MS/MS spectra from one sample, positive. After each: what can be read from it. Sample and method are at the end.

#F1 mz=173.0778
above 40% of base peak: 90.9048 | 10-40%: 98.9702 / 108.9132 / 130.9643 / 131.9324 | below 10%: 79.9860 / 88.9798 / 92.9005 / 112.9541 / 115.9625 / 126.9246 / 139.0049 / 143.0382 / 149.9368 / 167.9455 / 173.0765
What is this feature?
Reads as inorganic or metal-containing ion. Elutes at 4.3 min.

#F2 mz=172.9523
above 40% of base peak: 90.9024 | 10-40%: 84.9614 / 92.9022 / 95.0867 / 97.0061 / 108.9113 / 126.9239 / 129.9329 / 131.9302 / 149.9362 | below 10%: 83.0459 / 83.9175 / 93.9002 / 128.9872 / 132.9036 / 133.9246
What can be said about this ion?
Reads as inorganic or metal-containing ion. Elutes at 4.8 min.

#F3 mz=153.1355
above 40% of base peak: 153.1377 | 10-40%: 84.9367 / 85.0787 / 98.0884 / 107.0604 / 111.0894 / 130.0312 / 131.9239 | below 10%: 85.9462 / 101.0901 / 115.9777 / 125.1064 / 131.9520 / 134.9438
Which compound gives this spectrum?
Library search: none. No confident formula. Mass differences fit C3H6 to 111.0894. Elutes at 4.8 min.

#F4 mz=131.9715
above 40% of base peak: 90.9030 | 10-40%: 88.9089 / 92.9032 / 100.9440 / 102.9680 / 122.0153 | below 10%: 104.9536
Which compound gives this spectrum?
Reads as inorganic or metal-containing ion. Elutes at 5.3 min.

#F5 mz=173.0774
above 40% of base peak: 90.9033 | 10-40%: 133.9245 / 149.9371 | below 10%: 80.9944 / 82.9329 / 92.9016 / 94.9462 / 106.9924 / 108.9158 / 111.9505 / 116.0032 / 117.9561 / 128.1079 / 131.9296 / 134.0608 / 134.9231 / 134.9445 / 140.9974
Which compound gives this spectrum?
Reads as inorganic or metal-containing ion. Elutes at 5.6 min.

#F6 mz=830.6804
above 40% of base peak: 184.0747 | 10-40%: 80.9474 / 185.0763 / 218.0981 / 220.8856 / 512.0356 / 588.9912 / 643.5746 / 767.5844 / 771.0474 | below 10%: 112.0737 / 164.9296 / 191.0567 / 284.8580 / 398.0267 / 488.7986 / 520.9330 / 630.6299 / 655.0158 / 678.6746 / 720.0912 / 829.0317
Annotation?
Best ion formula, uncertain: C47H94N2O7P+. What was isolated is the M+1 isotope of that ion. Elutes at 6.3 min.

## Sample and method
Instrument: maXis
Sample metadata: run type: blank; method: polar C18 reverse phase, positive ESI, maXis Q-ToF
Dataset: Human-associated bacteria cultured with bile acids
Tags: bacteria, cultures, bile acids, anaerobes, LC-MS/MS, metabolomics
